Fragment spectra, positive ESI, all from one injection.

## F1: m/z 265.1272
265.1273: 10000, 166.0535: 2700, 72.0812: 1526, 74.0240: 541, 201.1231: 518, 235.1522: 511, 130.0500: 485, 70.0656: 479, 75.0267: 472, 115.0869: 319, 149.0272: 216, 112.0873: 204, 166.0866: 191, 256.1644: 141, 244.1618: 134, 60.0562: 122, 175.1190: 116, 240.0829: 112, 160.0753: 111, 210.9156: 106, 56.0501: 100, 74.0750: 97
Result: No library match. Formula: undetermined. Small ions: 166.0866 C9H12NO2+, 130.0500 C5H8NO3+, 115.0869 C5H11N2O+, 112.0873 C5H10N3+, 74.0240 C2H4NO2+, 72.0812 C4H10N+, 70.0656 C4H8N+. Possible markers: 70.0656 (proline immonium). RT 16 s.

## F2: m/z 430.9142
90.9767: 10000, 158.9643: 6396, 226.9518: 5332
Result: Likely salt cluster ion: C6H6O12Na7+. Estimated probability 0.84. RT 17 s.

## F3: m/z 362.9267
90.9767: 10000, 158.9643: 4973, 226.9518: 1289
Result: Likely salt cluster ion: C5H5O10Na6+. Estimated probability 0.94. RT 17 s.

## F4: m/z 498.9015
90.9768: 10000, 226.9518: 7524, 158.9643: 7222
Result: Likely salt cluster ion: C7H3O10F6Na6+. Estimated probability 0.96. RT 17 s.

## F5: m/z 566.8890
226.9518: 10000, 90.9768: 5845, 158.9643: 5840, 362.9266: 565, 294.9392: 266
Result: Likely inorganic or metal-containing ion. Estimated probability 0.80. RT 18 s.

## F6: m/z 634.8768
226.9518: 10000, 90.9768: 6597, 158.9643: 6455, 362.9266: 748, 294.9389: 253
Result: Likely inorganic or metal-containing ion. Estimated probability 0.80. RT 18 s.

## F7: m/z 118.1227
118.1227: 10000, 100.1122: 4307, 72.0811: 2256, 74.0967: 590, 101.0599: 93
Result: Likely N,N-Diethylethanolamine, CCN(CC)CCO (C6H15NO, [M+H]+). Class: Organonitrogen compounds. Estimated probability 0.89. RT 19 s.
Peak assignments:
  72.0811 = C4H10N+ (C2H6O lost)
  74.0967 = C4H12N+ (C2H4O lost)
  100.1122 = C6H14N+ (H2O lost)
  118.1227 = precursor
Possible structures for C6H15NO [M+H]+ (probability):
  0.89 N,N-Diethylethanolamine, CCN(CC)CCO
  0.11 something else

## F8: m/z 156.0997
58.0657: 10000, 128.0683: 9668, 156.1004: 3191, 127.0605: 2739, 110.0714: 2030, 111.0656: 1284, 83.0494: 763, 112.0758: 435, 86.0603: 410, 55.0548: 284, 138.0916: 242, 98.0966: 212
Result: C6H15NNaO2+; most likely C6H15NO2 as [M+Na]+. No structure assigned. Another ion of the same compound would help confirm this. Estimated probability 0.77. RT 20 s.
Peak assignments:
  58.0657 = C3H8N+ (C3H7NaO2 lost)
  83.0494 = C5H7O+ (CH8NNaO lost)
  86.0603 = C4H8NO+ (C2H7NaO lost)
  128.0683 = C4H11NNaO2+ (C2H4 lost)
  156.1004 = precursor

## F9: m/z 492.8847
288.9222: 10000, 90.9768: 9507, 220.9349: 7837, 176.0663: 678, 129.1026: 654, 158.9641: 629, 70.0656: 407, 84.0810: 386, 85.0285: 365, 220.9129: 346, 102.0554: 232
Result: Likely inorganic or metal-containing ion. Estimated probability 0.80. RT 22 s.

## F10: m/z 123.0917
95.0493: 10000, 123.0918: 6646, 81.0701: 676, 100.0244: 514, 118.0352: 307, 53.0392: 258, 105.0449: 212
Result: Composition C7H11N2+; not identified further. A better scan would help confirm this. RT 24 s.

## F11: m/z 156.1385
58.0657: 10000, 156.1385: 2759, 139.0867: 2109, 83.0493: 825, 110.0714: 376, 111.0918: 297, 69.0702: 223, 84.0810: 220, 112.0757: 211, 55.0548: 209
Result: Likely Triacetonamine, CC1(C)CC(=O)CC(C)(C)N1 (C9H17NO, [M+H]+). Estimated probability 0.84. RT 25 s.
Peak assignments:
  58.0657 = C3H8N+ (C6H10O lost)
  83.0493 = C5H7O+ (C4H11N lost)
  156.1385 = precursor
Possible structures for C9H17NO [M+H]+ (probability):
  0.84 Triacetonamine, CC1(C)CC(=O)CC(C)(C)N1
  0.16 something else

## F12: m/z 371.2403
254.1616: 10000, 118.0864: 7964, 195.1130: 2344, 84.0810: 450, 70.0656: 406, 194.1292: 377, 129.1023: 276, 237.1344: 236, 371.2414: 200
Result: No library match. Formula: undetermined. Small ions: 118.0864 C5H12NO2+. RT 27 s.

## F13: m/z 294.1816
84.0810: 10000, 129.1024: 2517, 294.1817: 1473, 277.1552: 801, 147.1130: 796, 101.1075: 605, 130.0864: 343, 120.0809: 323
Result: Tentatively Lysylphenylalanine, NCCCCC(N)C(=O)NC(Cc1ccccc1)C(=O)O or a related isomer (C15H23N3O3, [M+H]+). Class: Carboxylic acids and derivatives. Estimated probability 0.53. RT 27 s.
Peak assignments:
  84.0810 = C5H10N+
  101.1075 = C5H13N2+ (C10H11NO3 lost)
  129.1024 = C6H13N2O+ (C9H11NO2 lost)
  147.1130 = C6H15N2O2+ (C9H9NO lost)
  277.1552 = C15H21N2O3+ (NH3 lost)
  294.1817 = precursor
Possible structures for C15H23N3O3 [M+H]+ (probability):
  0.44 Lysylphenylalanine, NCCCCC(N)C(=O)NC(Cc1ccccc1)C(=O)O
  0.06 phenylalanyllysine, NCCCCC(NC(=O)C(N)Cc1ccccc1)C(=O)O
  0.50 something else

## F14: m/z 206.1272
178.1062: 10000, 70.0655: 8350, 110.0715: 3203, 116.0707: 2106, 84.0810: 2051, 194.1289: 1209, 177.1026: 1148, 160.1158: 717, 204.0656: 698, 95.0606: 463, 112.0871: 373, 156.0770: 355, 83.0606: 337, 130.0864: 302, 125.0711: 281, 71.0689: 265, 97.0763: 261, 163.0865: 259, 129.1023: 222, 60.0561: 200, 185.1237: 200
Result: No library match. Formula: undetermined. Small ions: 110.0715 C5H8N3+, 84.0810 C5H10N+, 70.0655 C4H8N+. Possible markers: 110.0715 (histidine immonium), 84.0810 (lysine or pipecolate immonium), 70.0655 (proline immonium). RT 28 s.

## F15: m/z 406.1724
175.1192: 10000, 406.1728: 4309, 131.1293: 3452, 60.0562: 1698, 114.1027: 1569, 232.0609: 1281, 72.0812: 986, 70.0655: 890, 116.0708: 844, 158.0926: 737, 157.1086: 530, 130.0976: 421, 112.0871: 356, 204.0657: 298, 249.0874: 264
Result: C18H24N5O6+; most likely C18H23N5O6 as [M+H]+. No structure assigned. Estimated probability 0.87. RT 30 s.
Peak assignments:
  70.0655 = C4H8N+
  72.0812 = C4H10N+
  114.1027 = C5H12N3+
  116.0708 = C5H10NO2+
  130.0976 = C5H12N3O+
  131.1293 = C5H15N4+
  157.1086 = C6H13N4O+
  158.0926 = C6H12N3O2+
  175.1192 = C6H15N4O2+
  232.0609 = C12H10NO4+ (C6H14N4O2 lost)
  406.1728 = precursor

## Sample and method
Study organism: Bacteria
MS platform: Q Exactive
Strain: JB182
Data set: Cheese culture extracts 20190516
